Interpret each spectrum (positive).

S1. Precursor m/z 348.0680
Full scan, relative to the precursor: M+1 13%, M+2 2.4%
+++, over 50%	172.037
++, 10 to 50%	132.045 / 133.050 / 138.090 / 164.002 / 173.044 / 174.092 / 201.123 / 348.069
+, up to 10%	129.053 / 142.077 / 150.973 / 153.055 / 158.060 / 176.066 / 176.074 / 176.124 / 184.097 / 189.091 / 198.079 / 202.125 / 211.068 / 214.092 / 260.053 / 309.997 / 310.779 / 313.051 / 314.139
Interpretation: Ion C14H15NNaO8+, likely [M+Na]+ of C14H15NO8; structure open. Likely class: Organooxygen compounds. A better scan would help confirm this. RT 111 s. CE 15.
Peak assignments: 129.053 C4H10NaO3+ | 132.045 C8H6NO+ | 153.055 C8H9O3+ | 158.060 C10H8NO+ | 172.037 C8H7NNaO2+ | 174.092 C11H12NO+ | 189.091 C12H13O2+ | 260.053 C11H11NNaO5+ (loss of C3H4O3) | 348.069 C14H15NNaO8+ (precursor)

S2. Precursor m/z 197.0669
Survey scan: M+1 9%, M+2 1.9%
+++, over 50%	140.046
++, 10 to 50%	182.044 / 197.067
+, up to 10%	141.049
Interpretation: Tentatively 1,7-dimethyluric acid, Cn1c(=O)[nH]c2[nH]c(=O)n(C)c2c1=O (C7H8N4O3, [M+H]+). Likely class: Imidazopyrimidines. RT 112 s. CE 15.
Structure candidates for C7H8N4O3 [M+H]+, most likely first: 0.59 1,7-dimethyluric acid, Cn1c(=O)[nH]c2[nH]c(=O)n(C)c2c1=O | 0.03 6,8-dihydroxy-3,7-dimethylpurin-2-one, Cn1c(=O)[nH]c(=O)c2c1[nH]c(=O)n2C | 0.38 not listed
Peak assignments: 140.046 C5H6N3O2+ (loss of C2H3NO) | 197.067 C7H9N4O3+ (precursor)

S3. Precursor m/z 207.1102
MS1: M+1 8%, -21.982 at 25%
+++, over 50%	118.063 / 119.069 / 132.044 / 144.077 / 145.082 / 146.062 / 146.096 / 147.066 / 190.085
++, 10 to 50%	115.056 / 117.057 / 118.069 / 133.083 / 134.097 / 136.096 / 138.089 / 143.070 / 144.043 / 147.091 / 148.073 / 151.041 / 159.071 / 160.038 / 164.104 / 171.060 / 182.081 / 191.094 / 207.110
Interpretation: Ion formula C9H16N2NaO2+; adduct and structure open. Another ion of the same compound would help confirm this. RT 116 s. CE 15.

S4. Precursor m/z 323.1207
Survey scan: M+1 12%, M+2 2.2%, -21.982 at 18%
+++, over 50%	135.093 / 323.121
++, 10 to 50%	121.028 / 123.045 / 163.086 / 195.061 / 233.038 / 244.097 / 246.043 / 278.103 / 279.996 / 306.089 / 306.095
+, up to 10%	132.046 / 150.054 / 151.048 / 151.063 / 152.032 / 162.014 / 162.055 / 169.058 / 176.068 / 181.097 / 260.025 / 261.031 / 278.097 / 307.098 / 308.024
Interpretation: Ion formula probably C13H20N2NaO6+. The call may need more than this one scan. RT 116 s. CE 15.
Peak assignments: 121.028 C7H5O2+ | 123.045 C7H7O2+ | 132.046 C8H6NO+ | 135.093 C8H11N2+ | 150.054 C8H8NO2+ | 151.048 C5H8N2NaO2+ | 152.032 C5H7NNaO3+ | 162.055 C9H8NO2+ | 163.086 C9H11N2O+ | 169.058 C5H10N2NaO3+ | 176.068 C8H11NNaO2+ | 181.097 C9H13N2O2+ | 195.061 C5H11N2O6+ | 244.097 C12H15NNaO3+ (loss of CH5NO3) | 306.095 C13H17NNaO6+ (loss of NH3) | 323.121 C13H20N2NaO6+ (precursor)

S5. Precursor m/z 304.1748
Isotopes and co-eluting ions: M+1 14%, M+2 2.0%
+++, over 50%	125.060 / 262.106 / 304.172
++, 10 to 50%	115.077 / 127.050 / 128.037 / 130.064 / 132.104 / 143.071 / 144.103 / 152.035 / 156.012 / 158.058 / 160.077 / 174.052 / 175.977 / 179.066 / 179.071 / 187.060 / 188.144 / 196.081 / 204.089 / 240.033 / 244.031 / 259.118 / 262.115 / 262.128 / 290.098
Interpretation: Neutral losses: C3H6 to 262.128, C2H7N to 259.118. By mass alone: 144.103 C7H14NO2+. No confident formula. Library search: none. RT 117 s. CE 15.

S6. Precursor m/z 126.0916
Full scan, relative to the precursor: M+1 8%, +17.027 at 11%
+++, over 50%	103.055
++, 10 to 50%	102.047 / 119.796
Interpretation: Ion formula probably C7H12NO+. A better scan would help confirm this. Much of the strong signal is not assigned to this ion. RT 118 s. CE 15.

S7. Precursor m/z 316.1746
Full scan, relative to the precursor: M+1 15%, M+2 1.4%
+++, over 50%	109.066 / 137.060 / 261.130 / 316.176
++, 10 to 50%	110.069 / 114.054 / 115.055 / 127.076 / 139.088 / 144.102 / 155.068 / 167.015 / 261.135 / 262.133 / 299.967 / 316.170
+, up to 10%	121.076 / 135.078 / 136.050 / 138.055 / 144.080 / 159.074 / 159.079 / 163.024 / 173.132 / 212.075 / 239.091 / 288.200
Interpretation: Ion formula C15H26NO6+; adduct and structure open. A better scan would help confirm this. RT 120 s. CE 15.
Peak assignments: 109.066 C7H9O+ | 114.054 C5H8NO2+ | 115.055 C9H7+ | 127.076 C7H11O2+ | 137.060 C8H9O2+ | 138.055 C7H8NO2+ | 144.080 C10H10N+ | 144.102 C7H14NO2+ | 163.024 C5H7O6+ | 173.132 C13H17+ | 239.091 C12H15O5+ (loss of C3H11NO) | 261.135 C12H21O6+ (loss of C3H5N) | 316.176 C15H26NO6+ (precursor)

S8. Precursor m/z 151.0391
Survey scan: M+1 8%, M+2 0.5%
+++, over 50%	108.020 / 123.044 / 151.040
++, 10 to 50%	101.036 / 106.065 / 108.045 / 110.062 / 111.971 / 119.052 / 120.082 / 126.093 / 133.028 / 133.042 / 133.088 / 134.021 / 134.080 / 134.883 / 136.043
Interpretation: Neutral losses: H2O to 133.028, CO to 123.044. No confident formula. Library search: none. RT 120 s. CE 15.

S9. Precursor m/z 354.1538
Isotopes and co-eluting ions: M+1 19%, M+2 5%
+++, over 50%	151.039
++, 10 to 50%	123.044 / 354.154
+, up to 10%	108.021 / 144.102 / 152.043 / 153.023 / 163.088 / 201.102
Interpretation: Ion formula probably C17H24NO7+. RT 121 s. CE 15.
Peak assignments: 123.044 C7H7O2+ | 151.039 C8H7O3+ | 354.154 C17H24NO7+ (precursor)

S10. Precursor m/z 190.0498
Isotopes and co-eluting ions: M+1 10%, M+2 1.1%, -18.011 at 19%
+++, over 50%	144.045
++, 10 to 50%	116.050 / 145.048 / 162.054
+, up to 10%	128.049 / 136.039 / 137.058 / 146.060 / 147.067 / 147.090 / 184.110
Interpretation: [M+H]+ of C10H7NO3, probably Kynurenic acid, O=C(O)c1cc(=O)c2ccccc2[nH]1. A better scan would help confirm this. RT 122 s. CE 15.
Structure candidates for C10H7NO3 [M+H]+, most likely first: 0.83 Kynurenic acid, O=C(O)c1cc(=O)c2ccccc2[nH]1 | 0.17 not listed
Peak assignments: 116.050 C8H6N+ (loss of C2H2O3) | 144.045 C9H6NO+ (loss of CH2O2) | 146.060 C9H8NO+ (loss of CO2) | 162.054 C9H8NO2+ (loss of CO)

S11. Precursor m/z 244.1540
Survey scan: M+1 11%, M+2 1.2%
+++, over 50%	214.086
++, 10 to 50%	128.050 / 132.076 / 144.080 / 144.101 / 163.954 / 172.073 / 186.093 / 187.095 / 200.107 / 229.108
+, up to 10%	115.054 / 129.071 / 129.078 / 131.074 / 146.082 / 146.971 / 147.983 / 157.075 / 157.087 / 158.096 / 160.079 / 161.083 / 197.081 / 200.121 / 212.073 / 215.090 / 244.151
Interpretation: Ion formula probably C12H22NO4+. A better scan would help confirm this. Much of the strong signal is not assigned to this ion. RT 123 s. CE 15.

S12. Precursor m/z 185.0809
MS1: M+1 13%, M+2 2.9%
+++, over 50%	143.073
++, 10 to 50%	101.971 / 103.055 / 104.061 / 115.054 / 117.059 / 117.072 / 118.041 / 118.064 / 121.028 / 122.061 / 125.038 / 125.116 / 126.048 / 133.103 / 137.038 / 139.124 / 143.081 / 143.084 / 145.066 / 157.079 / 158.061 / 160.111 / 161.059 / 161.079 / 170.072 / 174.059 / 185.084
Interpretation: By mass alone: 122.061 C7H8NO+. No confident formula. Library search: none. RT 126 s. CE 15.

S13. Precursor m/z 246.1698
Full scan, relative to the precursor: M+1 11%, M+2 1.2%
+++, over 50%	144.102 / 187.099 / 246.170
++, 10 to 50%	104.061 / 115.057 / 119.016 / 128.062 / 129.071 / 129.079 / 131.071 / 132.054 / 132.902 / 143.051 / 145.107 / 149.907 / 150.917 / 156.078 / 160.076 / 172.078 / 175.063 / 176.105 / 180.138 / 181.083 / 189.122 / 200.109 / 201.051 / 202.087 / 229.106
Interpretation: Ion formula probably C12H24NO4+. Much of the strong signal is not assigned to this ion. RT 128 s. CE 15.

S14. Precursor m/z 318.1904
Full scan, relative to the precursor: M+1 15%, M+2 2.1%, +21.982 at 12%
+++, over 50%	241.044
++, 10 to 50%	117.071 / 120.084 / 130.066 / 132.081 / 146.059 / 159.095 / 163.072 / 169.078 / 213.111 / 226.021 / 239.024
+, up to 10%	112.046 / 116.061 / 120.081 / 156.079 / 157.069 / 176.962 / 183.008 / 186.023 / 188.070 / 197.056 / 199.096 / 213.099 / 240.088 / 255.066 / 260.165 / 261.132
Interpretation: Ion formula C15H28NO6+; adduct and structure open. A better scan would help confirm this. Much of the strong signal is not assigned to this ion. RT 129 s. CE 15.

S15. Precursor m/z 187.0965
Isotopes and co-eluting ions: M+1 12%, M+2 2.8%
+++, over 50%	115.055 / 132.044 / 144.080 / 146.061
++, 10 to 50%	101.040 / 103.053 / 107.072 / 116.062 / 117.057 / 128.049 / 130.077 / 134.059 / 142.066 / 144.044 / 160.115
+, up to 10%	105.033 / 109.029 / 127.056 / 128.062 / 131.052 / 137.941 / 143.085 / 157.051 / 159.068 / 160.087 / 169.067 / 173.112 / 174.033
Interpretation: Ion formula probably C9H15O4+. Possibly formed in the source. Much of the strong signal is not assigned to this ion. RT 129 s. CE 15.

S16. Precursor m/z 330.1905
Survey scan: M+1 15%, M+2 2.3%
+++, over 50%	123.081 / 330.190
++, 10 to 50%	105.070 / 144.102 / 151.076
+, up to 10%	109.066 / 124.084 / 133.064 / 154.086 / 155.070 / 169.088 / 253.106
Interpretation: Tentatively the lipid CAR 9:2;O2 (C16H27NO6, [M+H]+). RT 132 s. CE 15.
Peak assignments: 105.070 C8H9+ | 123.081 C8H11O+ | 133.064 C9H9O+ | 144.102 C7H14NO2+ | 151.076 C9H11O2+ | 155.070 C8H11O3+ | 253.106 C13H17O5+ (loss of C3H11NO) | 330.190 C16H28NO6+ (precursor)

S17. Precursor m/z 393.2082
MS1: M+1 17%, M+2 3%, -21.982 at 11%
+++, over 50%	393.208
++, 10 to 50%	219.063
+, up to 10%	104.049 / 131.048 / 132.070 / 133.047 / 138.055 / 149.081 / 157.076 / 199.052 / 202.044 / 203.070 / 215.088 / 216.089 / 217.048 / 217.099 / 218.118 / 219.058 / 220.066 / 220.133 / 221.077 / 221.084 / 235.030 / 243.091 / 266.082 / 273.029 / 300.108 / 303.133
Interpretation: Ion formula probably C16H34NaO9+. Another ion of the same compound would help confirm this. RT 132 s. CE 15.

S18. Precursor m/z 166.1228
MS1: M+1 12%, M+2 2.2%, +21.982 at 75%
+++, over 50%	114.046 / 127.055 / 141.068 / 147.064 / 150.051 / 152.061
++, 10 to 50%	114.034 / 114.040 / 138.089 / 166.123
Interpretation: Ion formula probably C10H16NO+. Much of the strong signal is not assigned to this ion. RT 135 s. CE 15.

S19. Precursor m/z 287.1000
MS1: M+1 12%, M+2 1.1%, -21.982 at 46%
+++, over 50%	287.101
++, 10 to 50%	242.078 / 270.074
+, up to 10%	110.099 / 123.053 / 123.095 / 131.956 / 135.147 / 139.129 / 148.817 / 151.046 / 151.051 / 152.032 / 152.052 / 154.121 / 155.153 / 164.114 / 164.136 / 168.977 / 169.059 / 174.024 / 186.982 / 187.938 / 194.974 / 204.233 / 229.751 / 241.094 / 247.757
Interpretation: Tentatively Phenylacetylglutamine, NC(=O)CCC(NC(=O)Cc1ccccc1)C(=O)O (C13H16N2O4, [M+Na]+). Likely class: Carboxylic acids and derivatives. RT 136 s. CE 15.
Structure candidates for C13H16N2O4 [M+Na]+, most likely first: 0.57 Phenylacetylglutamine, NC(=O)CCC(NC(=O)Cc1ccccc1)C(=O)O | 0.43 not listed
Peak assignments: 123.053 C4H8N2NaO+ | 152.032 C5H7NNaO3+ | 169.059 C5H10N2NaO3+ | 241.094 C12H14N2NaO2+ (loss of CH2O2) | 242.078 C12H13NNaO3+ (loss of CH3NO) | 270.074 C13H13NNaO4+ (loss of NH3) | 287.101 C13H16N2NaO4+ (precursor)

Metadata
MS platform: Waters SYNAPT G2-S
